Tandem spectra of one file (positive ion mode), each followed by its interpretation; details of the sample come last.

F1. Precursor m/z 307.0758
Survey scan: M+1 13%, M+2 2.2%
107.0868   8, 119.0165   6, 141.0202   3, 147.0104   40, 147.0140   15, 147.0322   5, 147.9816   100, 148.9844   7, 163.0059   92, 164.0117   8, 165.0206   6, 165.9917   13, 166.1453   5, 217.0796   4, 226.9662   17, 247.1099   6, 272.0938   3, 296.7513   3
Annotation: Low-mass fragments fit 107.0868 C8H11+. Formula candidates: C14H15N2O4S+, score 0.13. Elutes at 2.8 min. Collision energy 15.

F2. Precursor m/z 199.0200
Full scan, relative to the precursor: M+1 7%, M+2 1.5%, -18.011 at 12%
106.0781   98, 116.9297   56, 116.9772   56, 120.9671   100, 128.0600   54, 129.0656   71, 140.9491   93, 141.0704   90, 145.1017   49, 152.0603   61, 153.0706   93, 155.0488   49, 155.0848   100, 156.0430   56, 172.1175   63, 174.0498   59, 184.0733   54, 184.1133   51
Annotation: Unassigned. Elutes at 2.8 min. Collision energy 15.

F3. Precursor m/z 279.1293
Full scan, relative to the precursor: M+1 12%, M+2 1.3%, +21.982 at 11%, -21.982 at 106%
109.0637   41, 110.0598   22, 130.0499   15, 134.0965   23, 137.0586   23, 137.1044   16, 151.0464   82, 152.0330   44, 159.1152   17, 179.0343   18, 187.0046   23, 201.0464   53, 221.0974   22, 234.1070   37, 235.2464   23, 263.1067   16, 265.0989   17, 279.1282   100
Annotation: Losses from the precursor: CH3NO to 234.1070. Low-mass fragments fit 134.0965 C9H12N+, 130.0499 C5H8NO3+. Elutes at 3.0 min. Collision energy 15.

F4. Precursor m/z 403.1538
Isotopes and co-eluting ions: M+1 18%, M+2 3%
144.9255   2, 174.0189   4, 175.9917   2, 187.0048   2, 199.0205   3, 209.1013   2, 212.9138   3, 224.0155   2, 227.1240   100 [C10H20NaO4+], 228.1279   7, 231.1094   3, 251.1768   2, 288.0263   4, 320.1189   3, 337.3500   2, 349.2289   2, 403.1532   16 [precursor]
Annotation: Likely formula C16H28O10 ([M+Na]+, ion C16H28NaO10+). Confidence 0.76. Elutes at 3.0 min. Collision energy 15.

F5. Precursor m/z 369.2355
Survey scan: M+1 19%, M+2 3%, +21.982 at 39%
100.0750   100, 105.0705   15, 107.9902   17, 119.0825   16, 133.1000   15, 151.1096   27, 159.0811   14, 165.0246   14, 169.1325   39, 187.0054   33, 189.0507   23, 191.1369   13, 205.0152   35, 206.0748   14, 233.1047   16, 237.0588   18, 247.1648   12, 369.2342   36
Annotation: Ion formula probably C19H33N2O5+. This scan alone may not settle the call. Elutes at 3.0 min. Collision energy 15.

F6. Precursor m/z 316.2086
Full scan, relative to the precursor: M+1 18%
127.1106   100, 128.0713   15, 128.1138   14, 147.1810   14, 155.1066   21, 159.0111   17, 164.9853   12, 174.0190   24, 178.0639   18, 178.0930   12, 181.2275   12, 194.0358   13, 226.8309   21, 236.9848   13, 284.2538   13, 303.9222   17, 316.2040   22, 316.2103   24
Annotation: Ion formula probably C16H30NO5+. This scan alone may not settle the call. Some main peaks are unassigned, so the spectrum may be mixed. Elutes at 3.1 min. Collision energy 15.

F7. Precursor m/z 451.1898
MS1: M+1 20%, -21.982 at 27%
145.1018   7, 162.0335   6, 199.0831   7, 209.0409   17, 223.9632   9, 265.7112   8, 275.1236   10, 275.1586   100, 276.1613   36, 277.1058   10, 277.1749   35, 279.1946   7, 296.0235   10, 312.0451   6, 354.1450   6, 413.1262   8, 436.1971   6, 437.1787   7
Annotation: Losses from the precursor: C6H8O6 to 275.1586. Low-mass fragments fit 145.1018 C11H13+. Formula candidates: C18H31N2O11+, score 0.17. Elutes at 3.1 min. Collision energy 15.

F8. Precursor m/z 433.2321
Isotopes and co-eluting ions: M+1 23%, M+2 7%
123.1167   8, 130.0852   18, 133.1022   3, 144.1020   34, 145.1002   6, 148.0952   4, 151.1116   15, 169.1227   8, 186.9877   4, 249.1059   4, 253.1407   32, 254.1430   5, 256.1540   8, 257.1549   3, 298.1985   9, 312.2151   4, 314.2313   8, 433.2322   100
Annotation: Low-mass fragments fit 133.1022 C10H13+, 123.1167 C9H15+. Elutes at 3.1 min. Collision energy 15.

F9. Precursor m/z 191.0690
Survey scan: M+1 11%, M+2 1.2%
103.0503   32, 105.0324   24 [C7H5O+ (loss of C4H6O2)], 105.0684   31, 106.0641   15, 117.0326   14 [C8H5O+ (loss of C3H6O2)], 117.0573   18, 119.0478   100 [C8H7O+ (loss of C3H4O2)], 123.0438   24 [C7H7O2+ (loss of C4H4O)], 128.0465   20, 134.0374   26, 147.0465   25, 147.0650   15, 150.1037   17, 153.1421   17, 163.0752   63 [C10H11O2+ (loss of CO)], 163.1067   19, 175.0386   24 [C10H7O3+ (loss of CH4)], 177.0533   15 [C10H9O3+ (loss of CH2)]
Annotation: Ion formula probably C11H11O3+. Confidence 0.53. Elutes at 3.2 min. Collision energy 15.

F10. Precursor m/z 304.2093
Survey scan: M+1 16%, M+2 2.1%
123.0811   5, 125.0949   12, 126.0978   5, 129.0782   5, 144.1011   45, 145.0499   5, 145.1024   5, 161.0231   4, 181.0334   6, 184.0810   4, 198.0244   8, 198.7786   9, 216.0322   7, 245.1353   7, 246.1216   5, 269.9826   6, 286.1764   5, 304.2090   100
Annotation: Losses from the precursor: C3H9N to 245.1353. Formula candidates: C15H30NO5+, score 0.22. Elutes at 3.2 min. Collision energy 15.

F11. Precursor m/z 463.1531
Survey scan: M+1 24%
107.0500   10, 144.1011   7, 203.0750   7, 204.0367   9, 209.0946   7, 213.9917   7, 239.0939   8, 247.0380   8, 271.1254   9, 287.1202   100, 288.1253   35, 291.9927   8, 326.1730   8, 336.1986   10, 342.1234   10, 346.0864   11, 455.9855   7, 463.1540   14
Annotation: Ion formula probably C21H28NaO10+. This scan alone may not settle the call. Some main peaks are unassigned, so the spectrum may be mixed. Elutes at 3.3 min. Collision energy 15.

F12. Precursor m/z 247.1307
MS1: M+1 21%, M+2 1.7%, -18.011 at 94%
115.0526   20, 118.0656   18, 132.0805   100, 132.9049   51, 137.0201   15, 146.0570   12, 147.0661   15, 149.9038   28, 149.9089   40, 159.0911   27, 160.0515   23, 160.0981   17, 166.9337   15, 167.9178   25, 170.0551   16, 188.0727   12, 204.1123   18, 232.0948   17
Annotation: The ion is C15H19O3+. This scan alone may not settle the call. Some main peaks are unassigned, so the spectrum may be mixed. Elutes at 3.3 min. Collision energy 15.

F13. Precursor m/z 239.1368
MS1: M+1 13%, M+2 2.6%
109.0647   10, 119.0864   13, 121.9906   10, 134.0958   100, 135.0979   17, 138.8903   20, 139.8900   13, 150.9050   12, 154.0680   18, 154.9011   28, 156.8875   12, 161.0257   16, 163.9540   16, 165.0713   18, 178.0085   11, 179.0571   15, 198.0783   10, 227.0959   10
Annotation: The ion is C12H19N2O3+. This scan alone may not settle the call. Some main peaks are unassigned, so the spectrum may be mixed. Elutes at 3.4 min. Collision energy 15.

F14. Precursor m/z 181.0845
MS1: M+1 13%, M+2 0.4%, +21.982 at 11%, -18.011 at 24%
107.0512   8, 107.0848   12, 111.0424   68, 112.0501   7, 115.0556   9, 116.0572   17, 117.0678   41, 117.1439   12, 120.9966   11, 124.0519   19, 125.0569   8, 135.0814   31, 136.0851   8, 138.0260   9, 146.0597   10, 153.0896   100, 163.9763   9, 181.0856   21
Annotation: The ion is C10H13O3+. This scan alone may not settle the call. Elutes at 3.5 min. Collision energy 15.

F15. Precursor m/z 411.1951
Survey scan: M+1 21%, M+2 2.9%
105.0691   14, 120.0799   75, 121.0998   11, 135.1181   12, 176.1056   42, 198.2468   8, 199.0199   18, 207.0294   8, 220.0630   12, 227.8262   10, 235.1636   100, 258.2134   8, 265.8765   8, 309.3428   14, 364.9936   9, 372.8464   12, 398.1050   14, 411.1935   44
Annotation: Losses from the precursor: C6H8O6 to 235.1636. Low-mass fragments fit 135.1181 C10H15+. Formula candidates: C20H31N2O5S+, score 0.11. Elutes at 3.5 min. Collision energy 15.

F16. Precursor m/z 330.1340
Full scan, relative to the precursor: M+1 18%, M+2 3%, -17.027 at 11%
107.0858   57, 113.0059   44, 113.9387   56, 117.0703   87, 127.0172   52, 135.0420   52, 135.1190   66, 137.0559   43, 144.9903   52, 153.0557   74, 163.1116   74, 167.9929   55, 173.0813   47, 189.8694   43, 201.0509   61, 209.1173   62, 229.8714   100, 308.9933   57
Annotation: The ion is C15H24NO5S+. This scan alone may not settle the call. Some main peaks are unassigned, so the spectrum may be mixed. Elutes at 3.5 min. Collision energy 15.

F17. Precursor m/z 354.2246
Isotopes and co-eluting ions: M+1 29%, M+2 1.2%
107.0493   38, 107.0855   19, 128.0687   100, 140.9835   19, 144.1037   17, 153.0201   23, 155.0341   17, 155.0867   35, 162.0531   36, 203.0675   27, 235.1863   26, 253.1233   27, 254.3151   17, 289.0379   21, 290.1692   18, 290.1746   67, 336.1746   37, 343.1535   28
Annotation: Low-mass fragments fit 155.0867 C12H11+, 107.0855 C8H11+. Elutes at 3.6 min. Collision energy 15.

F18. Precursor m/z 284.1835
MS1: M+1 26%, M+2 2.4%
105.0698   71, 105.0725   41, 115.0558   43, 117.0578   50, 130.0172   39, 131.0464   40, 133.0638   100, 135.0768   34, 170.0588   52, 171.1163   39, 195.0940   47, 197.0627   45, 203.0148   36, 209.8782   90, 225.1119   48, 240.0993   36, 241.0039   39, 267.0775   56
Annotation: Ion formula probably C15H26NO4+. This scan alone may not settle the call. Some main peaks are unassigned, so the spectrum may be mixed. Elutes at 3.6 min. Collision energy 15.

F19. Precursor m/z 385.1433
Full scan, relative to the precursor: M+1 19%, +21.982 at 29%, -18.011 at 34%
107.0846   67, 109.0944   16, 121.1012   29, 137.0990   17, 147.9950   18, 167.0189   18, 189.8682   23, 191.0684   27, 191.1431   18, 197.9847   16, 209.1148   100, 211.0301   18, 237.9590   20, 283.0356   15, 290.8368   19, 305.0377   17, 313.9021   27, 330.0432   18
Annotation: The ion is C16H26NaO9+. This scan alone may not settle the call. Some main peaks are unassigned, so the spectrum may be mixed. Elutes at 3.6 min. Collision energy 15.

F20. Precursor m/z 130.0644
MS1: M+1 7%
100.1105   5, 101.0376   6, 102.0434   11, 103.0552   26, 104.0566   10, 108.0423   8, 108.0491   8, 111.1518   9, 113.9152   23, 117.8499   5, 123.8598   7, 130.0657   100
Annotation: The ion is C9H8N+. This scan alone may not settle the call. Elutes at 3.7 min. Collision energy 15.

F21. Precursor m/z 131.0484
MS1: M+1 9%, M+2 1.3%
101.0575   5, 102.0470   16, 102.0508   3, 103.0544   100 [C8H7+ (loss of CO)], 104.0562   9, 106.0794   6, 125.9679   4, 128.0490   6, 128.0638   6, 131.0495   23 [precursor]
Annotation: The ion is C9H7O+. This scan alone may not settle the call. Confidence 0.98. Elutes at 3.8 min. Collision energy 15.
Chance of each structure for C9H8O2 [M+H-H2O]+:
- Cinnamic acid, O=C(O)C=Cc1ccccc1, p=0.30
- other, p=0.70

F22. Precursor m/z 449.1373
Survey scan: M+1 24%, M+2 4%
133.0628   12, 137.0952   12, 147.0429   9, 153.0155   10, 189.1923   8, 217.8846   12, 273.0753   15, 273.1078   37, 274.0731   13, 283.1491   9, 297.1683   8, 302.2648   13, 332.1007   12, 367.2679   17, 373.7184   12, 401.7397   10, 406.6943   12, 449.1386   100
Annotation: Ion formula probably C20H26NaO10+. This scan alone may not settle the call. Elutes at 3.9 min. Collision energy 15.

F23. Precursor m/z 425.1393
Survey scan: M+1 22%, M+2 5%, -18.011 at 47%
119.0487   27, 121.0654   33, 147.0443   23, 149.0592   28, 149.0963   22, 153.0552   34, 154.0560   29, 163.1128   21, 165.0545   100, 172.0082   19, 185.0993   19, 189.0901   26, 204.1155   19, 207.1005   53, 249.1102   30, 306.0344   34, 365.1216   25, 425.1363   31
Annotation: Losses from the precursor: C6H8O6 to 249.1102. Low-mass fragments fit 163.1128 C11H15O+. Elutes at 3.9 min. Collision energy 15.

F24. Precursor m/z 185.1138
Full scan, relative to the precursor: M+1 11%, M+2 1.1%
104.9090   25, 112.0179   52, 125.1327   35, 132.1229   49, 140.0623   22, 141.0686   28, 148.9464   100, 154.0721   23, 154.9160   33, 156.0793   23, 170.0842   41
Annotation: Losses from the precursor: CH5N to 154.0721. Elutes at 3.9 min. Collision energy 15.

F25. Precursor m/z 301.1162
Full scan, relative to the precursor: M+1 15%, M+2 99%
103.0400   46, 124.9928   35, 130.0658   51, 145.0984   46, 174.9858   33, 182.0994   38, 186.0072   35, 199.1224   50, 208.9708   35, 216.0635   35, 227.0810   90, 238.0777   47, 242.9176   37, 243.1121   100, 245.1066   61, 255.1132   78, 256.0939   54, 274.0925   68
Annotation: Ion formula probably C16H17N2O4+. This scan alone may not settle the call. Elutes at 4.1 min. Collision energy 15.

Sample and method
MS platform: Waters SYNAPT G2-S
